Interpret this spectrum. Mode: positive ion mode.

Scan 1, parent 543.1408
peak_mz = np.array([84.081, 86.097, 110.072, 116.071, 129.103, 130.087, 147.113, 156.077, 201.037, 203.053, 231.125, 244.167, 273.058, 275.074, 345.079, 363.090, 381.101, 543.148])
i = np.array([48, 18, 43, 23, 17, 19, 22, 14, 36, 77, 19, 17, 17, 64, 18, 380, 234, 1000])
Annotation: By mass alone: 147.113 C6H15N2O2+, 116.071 C5H10NO2+, 84.081 C5H10N+. Tentative formulas, best first: C22H23N8O7S+ 0.08. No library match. RT 23 s.

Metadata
Sample origin: Mus musculus
Mass spectrometer: Q Exactive
Study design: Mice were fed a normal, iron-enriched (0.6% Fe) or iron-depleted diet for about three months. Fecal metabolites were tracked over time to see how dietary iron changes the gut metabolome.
Extract: methanol-water (4:1)
Method: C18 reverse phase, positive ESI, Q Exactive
Material: feces
Time: day 75
Health: healthy
Treatment: iron-deficient diet
Project: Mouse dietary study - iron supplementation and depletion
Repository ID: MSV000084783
